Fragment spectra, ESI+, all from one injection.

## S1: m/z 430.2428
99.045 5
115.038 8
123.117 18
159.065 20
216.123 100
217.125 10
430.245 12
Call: [M+H]+ of C21H35NO8, probably COC(=O)CCC(=O)OCCN1C(C)(C)CC(OC(=O)CCC(=O)OC)CC1(C)C. Class: Carboxylic acids and derivatives. Estimated probability 0.78. RT 3.9 min.
Ranked candidates for C21H35NO8 [M+H]+: COC(=O)CCC(=O)OCCN1C(C)(C)CC(OC(=O)CCC(=O)OC)CC1(C)C (0.78); not listed (0.22)
Assigned peaks: 430.245 = C21H36NO8+ (precursor); 216.123 = C10H18NO4+; 159.065 = C7H11O4+; 123.117 = C9H15+

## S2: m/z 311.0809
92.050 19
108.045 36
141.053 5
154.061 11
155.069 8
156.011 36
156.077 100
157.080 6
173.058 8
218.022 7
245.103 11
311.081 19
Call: [M+H]+ of C12H14N4O4S, probably Sulfadimethoxine, COc1cc(NS(=O)(=O)c2ccc(N)cc2)nc(OC)n1. Class: Benzene and substituted derivatives. Estimated probability 0.79. RT 4.4 min.
Ranked candidates for C12H14N4O4S [M+H]+: Sulfadimethoxine, COc1cc(NS(=O)(=O)c2ccc(N)cc2)nc(OC)n1 (0.79); sulphamoprine, COc1cc(OC)nc(NS(=O)(=O)c2ccc(N)cc2)n1 (0.09); Sulfadoxine, COc1ncnc(NS(=O)(=O)c2ccc(N)cc2)c1OC (0.05); not listed (0.07)
Assigned peaks: 311.081 = C12H15N4O4S+ (precursor); 245.103 = C12H13N4O2+ (loss of H2O2S); 218.022 = C6H8N3O4S+ (loss of C6H7N); 156.077 = C6H10N3O2+ (loss of C6H5NO2S); 156.011 = C6H6NO2S+ (loss of C6H9N3O2); 154.061 = C6H8N3O2+ (loss of C6H7NO2S); 108.045 = C6H6NO+; 92.050 = C6H6N+

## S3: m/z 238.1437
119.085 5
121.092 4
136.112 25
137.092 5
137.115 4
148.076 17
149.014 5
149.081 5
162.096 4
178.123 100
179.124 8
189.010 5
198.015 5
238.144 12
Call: Likely formula C13H19NO3 ([M+H]+, ion C13H20NO3+). Estimated probability 0.84. RT 5.4 min.
Assigned peaks: 238.144 = C13H20NO3+ (precursor); 178.123 = C11H16NO+ (loss of C2H4O2); 148.076 = C9H10NO+ (loss of C4H10O2); 136.112 = C9H14N+ (loss of C4H6O3); 119.085 = C9H11+ (loss of C4H9NO3)

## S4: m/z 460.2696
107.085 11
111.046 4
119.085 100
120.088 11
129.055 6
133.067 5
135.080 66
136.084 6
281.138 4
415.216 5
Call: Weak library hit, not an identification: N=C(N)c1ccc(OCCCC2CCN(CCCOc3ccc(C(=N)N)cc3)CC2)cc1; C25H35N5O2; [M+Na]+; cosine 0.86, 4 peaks. Fragments with one fitting formula: 119.085 C9H11+, 107.085 C8H11+. RT 6.3 min.

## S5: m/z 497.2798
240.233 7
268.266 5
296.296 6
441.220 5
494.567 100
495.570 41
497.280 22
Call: The ion is C28H43NaO4P+. Another ion of the same compound would help confirm this. Much of the strong signal is not assigned to this ion. RT 8.3 min.

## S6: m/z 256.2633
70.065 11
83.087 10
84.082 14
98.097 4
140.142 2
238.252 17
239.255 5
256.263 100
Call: The ion is C16H34NO+. A better scan would help confirm this. RT 9.3 min.

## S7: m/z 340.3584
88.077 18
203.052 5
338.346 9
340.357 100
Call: The ion is C22H46NO+. A better scan would help confirm this. RT 10.0 min.

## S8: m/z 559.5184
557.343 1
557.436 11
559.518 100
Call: The ion is C34H68N2NaO2+. Another ion of the same compound would help confirm this. RT 12.0 min.

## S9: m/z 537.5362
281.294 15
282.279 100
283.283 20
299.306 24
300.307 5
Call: Tentatively N-[2-(hexadecanoylamino)ethyl]hexadecanamide, CCCCCCCCCCCCCCCC(=O)NCCNC(=O)CCCCCCCCCCCCCCC or a related isomer (C34H68N2O2, [M+H]+). Class: Fatty Acyls. Estimated probability 0.68. RT 12.0 min.
Ranked candidates for C34H68N2O2 [M+H]+: N-[2-(hexadecanoylamino)ethyl]hexadecanamide, CCCCCCCCCCCCCCCC(=O)NCCNC(=O)CCCCCCCCCCCCCCC (0.68); not listed (0.32)
Assigned peaks: 299.306 = C18H39N2O+; 282.279 = C18H36NO+; 281.294 = C18H37N2+

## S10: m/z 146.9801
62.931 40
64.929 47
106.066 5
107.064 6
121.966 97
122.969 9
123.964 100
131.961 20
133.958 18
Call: Reads as inorganic or metal-containing ion. Estimated probability 0.80. RT 13.2 min.

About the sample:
Source given for the study: food metagenome
Instrument: maXis
Method: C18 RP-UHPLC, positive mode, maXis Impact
Extract: ethanol
Material: beverage_nondairy_fermented_tea_flavored
Study: GFOP - Food - Plate8 normalLQ
